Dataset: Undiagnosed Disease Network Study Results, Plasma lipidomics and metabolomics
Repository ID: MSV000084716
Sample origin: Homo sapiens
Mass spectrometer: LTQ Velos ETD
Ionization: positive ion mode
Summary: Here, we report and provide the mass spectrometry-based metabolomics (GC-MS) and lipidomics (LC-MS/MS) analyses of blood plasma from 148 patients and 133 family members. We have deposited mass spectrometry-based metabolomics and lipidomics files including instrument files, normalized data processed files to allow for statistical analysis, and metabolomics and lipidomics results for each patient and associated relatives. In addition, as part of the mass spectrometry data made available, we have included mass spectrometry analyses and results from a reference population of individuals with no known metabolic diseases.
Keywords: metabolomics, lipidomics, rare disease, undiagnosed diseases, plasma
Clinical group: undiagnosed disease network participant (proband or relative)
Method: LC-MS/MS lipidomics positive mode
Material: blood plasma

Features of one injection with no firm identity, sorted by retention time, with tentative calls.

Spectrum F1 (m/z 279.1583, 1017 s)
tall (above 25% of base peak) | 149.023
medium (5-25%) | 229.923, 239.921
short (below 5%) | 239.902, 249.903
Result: Ion C16H23O4+, likely [M+H]+ of C16H22O4; structure open. (p = 0.92).
Ranked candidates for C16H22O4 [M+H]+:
- Dibutyl phthalate, CCCCOC(=O)c1ccccc1C(=O)OCCCC: 30%
- Diisobutyl phthalate, CC(C)COC(=O)c1ccccc1C(=O)OCC(C)C: 8%
- MEHP, CCCCC(CC)COC(=O)c1ccccc1C(=O)O: 5%
- Octyl hydrogen phthalate, CCCCCCCCOC(=O)c1ccccc1C(=O)O: 5%
- other: 52%
Peaks:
- 149.023: C8H5O3+ (loss of C8H18O)

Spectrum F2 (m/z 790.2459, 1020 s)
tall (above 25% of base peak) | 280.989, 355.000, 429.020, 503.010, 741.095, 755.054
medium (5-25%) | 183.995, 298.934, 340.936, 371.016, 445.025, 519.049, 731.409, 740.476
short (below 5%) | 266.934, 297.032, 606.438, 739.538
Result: Likely siloxane background ion. A better scan would help confirm this. (p = 0.93)

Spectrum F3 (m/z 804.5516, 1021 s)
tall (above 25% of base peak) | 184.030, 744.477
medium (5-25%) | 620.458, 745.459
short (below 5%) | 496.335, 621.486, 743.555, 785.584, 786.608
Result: Ion formula probably C46H79NO8P+. A better scan would help confirm this.

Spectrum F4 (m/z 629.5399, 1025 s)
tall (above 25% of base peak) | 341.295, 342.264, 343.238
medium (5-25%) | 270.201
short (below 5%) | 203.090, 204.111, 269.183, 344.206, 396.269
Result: Ion formula probably C41H71O4+. What was isolated is the M+2 isotope of that ion.

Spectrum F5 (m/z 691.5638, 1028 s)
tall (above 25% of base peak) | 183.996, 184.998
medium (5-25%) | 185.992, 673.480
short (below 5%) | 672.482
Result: Likely inorganic or metal-containing ion. A better scan would help confirm this. (p = 0.69)

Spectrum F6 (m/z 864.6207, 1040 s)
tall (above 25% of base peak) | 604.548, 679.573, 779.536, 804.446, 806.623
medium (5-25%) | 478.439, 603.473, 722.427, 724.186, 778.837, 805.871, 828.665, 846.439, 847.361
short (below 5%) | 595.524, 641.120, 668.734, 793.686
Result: Ion formula probably C46H90NO11S+. A better scan would help confirm this.

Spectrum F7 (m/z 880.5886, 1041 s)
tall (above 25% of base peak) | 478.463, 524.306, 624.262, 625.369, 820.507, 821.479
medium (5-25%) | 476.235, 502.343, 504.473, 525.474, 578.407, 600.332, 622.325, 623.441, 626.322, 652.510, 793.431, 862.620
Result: Ion formula probably C45H87NO13P+. A better scan would help confirm this.

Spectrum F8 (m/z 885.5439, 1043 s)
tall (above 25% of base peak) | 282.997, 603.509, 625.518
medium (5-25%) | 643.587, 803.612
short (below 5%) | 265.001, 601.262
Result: Ion formula probably C45H83NaO13P+. A better scan would help confirm this. (p = 0.70).
Peaks:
- 643.587: C39H79O6+
- 282.997: C9H9NaO7P+

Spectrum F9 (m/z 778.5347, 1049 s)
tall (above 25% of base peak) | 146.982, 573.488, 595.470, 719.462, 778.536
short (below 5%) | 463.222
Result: Ion formula probably C42H78NNaO8P+. (p = 0.51).
Peaks:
- 778.536: C42H78NNaO8P+ precursor
- 719.462: C39H69NaO8P+ (loss of C3H9N)
- 573.488: C37H65O4+
- 146.982: C2H5NaO4P+

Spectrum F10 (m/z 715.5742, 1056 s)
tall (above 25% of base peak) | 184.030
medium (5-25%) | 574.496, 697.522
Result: Ion formula probably C40H80N2O6P+. (p = 0.79).
Peaks:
- 574.496: C33H69NO4P+ (loss of C7H11NO2)

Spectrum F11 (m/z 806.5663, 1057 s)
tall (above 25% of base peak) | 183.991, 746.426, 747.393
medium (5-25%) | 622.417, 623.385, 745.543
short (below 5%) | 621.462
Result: Ion formula probably C46H81NO8P+. Much of the strong signal is not assigned to this ion.

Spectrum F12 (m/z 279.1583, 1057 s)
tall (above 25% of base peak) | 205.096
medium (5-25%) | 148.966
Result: Ion formula probably C16H23O4+. Much of the strong signal is not assigned to this ion.

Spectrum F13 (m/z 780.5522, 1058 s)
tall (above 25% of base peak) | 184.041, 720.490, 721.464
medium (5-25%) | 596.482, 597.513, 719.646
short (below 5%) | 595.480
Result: Ion formula probably C44H79NO8P+. A better scan would help confirm this.

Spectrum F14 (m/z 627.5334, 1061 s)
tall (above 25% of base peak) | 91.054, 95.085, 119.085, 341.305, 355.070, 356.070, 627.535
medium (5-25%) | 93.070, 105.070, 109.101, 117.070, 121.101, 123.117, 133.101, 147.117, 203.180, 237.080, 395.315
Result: Ion formula probably C41H71O4+. (p = 0.56).
Peaks:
- 627.535: C41H71O4+ precursor
- 395.315: C24H43O4+
- 341.305: C21H41O3+
- 203.180: C15H23+
- 147.117: C11H15+
- 133.101: C10H13+
- 123.117: C9H15+
- 121.101: C9H13+
- 119.085: C9H11+
- 117.070: C9H9+
- 109.101: C8H13+
- 105.070: C8H9+
- 95.085: C7H11+
- 93.070: C7H9+
- 91.054: C7H7+

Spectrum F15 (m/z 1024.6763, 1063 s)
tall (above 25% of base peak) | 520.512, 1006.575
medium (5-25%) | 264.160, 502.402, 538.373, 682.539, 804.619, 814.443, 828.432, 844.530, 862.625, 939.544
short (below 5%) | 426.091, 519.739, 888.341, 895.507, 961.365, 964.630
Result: Ion formula probably C52H98NO18+. Much of the strong signal is not assigned to this ion.

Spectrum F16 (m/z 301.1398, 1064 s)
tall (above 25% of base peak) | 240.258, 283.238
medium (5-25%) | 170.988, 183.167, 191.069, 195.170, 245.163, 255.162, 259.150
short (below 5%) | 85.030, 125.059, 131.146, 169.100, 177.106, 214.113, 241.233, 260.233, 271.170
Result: Ion formula C16H22NaO4+; adduct and structure open. This ion alone may not settle the call. Much of the strong signal is not assigned to this ion.

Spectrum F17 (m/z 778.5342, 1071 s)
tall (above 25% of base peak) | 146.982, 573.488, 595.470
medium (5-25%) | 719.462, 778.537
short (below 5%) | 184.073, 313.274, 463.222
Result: Ion formula probably C42H78NNaO8P+. (p = 0.51).
Peaks:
- 778.537: C42H78NNaO8P+ precursor
- 719.462: C39H69NaO8P+ (loss of C3H9N)
- 573.488: C37H65O4+
- 463.222: C23H37NaO6P+
- 146.982: C2H5NaO4P+

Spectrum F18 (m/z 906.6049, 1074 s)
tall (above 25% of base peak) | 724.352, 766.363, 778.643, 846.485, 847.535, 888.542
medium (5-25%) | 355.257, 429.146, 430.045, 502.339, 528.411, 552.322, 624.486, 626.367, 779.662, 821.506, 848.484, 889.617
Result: Ion formula probably C47H89NO13P+. Much of the strong signal is not assigned to this ion.

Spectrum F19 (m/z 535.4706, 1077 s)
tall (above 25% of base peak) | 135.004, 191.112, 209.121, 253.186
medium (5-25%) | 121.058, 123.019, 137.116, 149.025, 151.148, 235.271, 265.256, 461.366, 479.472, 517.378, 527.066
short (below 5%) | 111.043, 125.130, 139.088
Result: Ion formula C34H63O4+; adduct and structure open. A better scan would help confirm this. Much of the strong signal is not assigned to this ion.

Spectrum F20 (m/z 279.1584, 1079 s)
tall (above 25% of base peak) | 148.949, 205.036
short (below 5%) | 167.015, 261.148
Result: Ion formula probably C16H23O4+. Much of the strong signal is not assigned to this ion.

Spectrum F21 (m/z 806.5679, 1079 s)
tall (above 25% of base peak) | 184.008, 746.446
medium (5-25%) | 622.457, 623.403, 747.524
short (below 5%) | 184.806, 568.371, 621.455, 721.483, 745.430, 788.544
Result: Ion formula probably C46H81NO8P+.

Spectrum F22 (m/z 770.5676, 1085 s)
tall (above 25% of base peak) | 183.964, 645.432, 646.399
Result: Ion formula probably C43H81NO8P+.

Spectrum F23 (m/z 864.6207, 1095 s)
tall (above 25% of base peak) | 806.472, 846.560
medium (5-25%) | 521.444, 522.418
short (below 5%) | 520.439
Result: Ion formula probably C46H88NO13+. What was isolated is the M+2 isotope of that ion.

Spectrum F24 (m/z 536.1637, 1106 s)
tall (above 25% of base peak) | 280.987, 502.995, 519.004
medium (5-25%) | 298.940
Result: Likely siloxane background ion. A better scan would help confirm this. (p = 0.93)

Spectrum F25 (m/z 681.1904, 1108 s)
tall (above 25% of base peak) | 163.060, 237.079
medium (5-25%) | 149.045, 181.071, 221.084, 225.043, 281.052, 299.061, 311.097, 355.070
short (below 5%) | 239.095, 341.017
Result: By mass alone: 163.060 C6H11O5+, 149.045 C5H9O5+. Formula: undetermined. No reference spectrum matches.
